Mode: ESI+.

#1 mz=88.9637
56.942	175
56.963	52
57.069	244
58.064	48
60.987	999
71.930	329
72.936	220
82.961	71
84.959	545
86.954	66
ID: Reads as inorganic or metal-containing ion. Estimated probability 0.80. Retention 6.8 min.

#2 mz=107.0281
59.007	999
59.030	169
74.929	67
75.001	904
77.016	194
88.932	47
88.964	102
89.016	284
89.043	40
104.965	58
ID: Neutral losses: CH2O to 77.016, CH4O to 75.001. Retention 6.8 min.

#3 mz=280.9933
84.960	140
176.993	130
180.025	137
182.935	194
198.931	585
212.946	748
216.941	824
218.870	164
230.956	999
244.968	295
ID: Reads as inorganic or metal-containing ion. Estimated probability 0.80. Retention 7.0 min.

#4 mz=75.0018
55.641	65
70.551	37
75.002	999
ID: Tentative composition CH3N2S+. This scan alone may not settle the call. Retention 7.0 min.

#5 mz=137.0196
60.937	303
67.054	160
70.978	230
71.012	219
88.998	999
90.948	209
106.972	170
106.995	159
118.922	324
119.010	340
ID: Reads as inorganic or metal-containing ion. Estimated probability 0.80. Retention 7.0 min.

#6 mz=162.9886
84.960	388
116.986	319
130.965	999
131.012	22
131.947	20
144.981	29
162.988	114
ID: Reads as inorganic or metal-containing ion. Estimated probability 0.80. Retention 7.1 min.

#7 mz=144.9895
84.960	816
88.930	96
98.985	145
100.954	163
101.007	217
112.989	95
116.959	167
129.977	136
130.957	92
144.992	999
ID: Reads as inorganic or metal-containing ion. Estimated probability 0.80. Retention 7.1 min.

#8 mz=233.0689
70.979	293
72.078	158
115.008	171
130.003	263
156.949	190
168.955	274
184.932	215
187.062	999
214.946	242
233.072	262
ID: Neutral losses: CH2O2 to 187.062. Tentative formulas, best first: C10H9N4O3+ 0.10. Retention 7.1 min.

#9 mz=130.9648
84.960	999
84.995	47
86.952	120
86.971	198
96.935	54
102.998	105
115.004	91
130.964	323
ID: Neutral losses: CH2O2 to 84.960. Retention 7.3 min.

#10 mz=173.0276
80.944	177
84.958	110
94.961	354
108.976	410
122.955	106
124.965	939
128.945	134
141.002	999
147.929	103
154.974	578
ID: Reads as inorganic or metal-containing ion. Estimated probability 0.80. Retention 7.3 min.

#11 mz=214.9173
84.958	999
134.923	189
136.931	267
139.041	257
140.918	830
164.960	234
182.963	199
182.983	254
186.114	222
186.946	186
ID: Reads as inorganic or metal-containing ion. This scan alone may not settle the call. Estimated probability 0.66. Retention 7.4 min.

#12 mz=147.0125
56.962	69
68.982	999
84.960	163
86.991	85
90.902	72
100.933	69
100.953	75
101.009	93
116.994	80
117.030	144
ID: Reads as inorganic or metal-containing ion. Estimated probability 0.80. Retention 7.5 min.

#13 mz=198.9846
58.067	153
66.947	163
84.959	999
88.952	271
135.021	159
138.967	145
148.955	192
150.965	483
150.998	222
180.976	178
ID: No confident match or formula. Retention 7.7 min.

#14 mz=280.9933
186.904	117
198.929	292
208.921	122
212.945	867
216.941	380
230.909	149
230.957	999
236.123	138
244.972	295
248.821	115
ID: Neutral losses: 2 H2O to 244.972. Retention 7.8 min.

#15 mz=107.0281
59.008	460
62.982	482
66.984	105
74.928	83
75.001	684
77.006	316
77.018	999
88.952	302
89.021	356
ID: Neutral losses: CH2O to 77.018, CH4O to 75.001. Retention 7.9 min.

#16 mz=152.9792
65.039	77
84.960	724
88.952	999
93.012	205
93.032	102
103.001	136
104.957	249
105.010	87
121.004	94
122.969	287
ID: Reads as inorganic or metal-containing ion. Estimated probability 0.80. Retention 7.9 min.

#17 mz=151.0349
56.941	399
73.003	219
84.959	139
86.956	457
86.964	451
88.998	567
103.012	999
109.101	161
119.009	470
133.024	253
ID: Neutral losses: H2O to 133.024, CH4O to 119.009. Retention 7.9 min.

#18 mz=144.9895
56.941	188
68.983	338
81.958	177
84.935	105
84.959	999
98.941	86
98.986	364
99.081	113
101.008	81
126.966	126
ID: Reads as inorganic or metal-containing ion. Estimated probability 0.80. Retention 8.1 min.

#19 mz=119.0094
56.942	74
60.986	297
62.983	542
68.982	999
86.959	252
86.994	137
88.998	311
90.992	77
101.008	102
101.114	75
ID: Reads as inorganic or metal-containing ion. Estimated probability 0.80. Retention 8.1 min.

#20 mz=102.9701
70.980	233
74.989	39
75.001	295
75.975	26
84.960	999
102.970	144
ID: Reads as inorganic or metal-containing ion. Estimated probability 0.80. Retention 8.2 min.

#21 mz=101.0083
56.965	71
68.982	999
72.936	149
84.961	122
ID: Reads as inorganic or metal-containing ion. Estimated probability 0.80. Retention 8.3 min.

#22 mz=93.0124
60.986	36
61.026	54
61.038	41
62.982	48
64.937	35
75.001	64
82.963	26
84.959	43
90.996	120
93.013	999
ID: Tentative composition CH5N2OS+. This scan alone may not settle the call. Retention 8.3 min.

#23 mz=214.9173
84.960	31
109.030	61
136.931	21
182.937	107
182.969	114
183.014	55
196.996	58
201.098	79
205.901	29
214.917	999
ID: Reads as inorganic or metal-containing ion. This scan alone may not settle the call. Estimated probability 0.68. Retention 8.4 min.

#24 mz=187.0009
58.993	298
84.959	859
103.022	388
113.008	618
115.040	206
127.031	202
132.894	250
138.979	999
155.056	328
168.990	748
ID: Likely formula C3H7O7P ([M+H]+, ion C3H8O7P+). Some main peaks are unassigned, so the spectrum may be mixed. Retention 8.4 min.

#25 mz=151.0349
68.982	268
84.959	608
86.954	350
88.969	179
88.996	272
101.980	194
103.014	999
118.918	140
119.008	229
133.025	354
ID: Neutral losses: CH4O to 119.008. Retention 8.5 min.

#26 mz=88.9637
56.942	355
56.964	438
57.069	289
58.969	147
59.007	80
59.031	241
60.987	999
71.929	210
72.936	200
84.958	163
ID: Reads as inorganic or metal-containing ion. Estimated probability 0.80. Retention 8.5 min.

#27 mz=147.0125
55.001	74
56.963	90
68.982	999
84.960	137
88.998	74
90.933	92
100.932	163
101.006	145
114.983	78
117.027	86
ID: Reads as inorganic or metal-containing ion. Estimated probability 0.80. Retention 8.7 min.

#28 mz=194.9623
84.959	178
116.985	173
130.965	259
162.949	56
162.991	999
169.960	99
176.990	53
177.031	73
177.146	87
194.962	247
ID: Tentative formulas, best first: C3H4N2O4PS+ 0.13. Retention 8.7 min.

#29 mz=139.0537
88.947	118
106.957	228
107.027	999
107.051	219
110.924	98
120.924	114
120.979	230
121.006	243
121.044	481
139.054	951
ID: Neutral losses: CH4O to 107.027. Tentative formulas, best first: C3H11N2O2S+ 0.22. Retention 8.7 min.

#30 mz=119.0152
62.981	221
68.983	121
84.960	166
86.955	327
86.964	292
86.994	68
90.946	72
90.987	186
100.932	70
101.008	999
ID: Reads as inorganic or metal-containing ion. Estimated probability 0.80. Retention 8.8 min.

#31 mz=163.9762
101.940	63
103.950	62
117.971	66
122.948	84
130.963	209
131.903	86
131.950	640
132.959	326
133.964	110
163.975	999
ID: Neutral losses: CH4O to 131.950, CH2O2 to 117.971. Retention 8.9 min.

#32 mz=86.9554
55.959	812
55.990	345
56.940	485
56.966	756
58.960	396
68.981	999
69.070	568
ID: Reads as inorganic or metal-containing ion. Estimated probability 0.80. Retention 9.0 min.

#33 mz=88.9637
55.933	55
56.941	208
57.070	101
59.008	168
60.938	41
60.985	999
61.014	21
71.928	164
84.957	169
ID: Reads as inorganic or metal-containing ion. Estimated probability 0.80. Retention 9.1 min.

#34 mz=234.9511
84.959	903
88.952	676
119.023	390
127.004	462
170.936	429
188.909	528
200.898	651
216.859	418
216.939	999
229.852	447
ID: Neutral losses: H2O to 216.939, C2H6O to 188.909. Retention 9.1 min.

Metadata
Acquired on: 6545 Q-TOF LC/MS
Study design: Bronchoalveolar lavage fluid from mice with or without induced acute respiratory distress syndrome was analysed by untargeted metabolomics. ARDS mice were treated with engineered extracellular vesicles carrying IL-10 or IL-4, and compared with sham-treated and LPS-only mice and with healthy controls.
Sample: run type: blank
Study: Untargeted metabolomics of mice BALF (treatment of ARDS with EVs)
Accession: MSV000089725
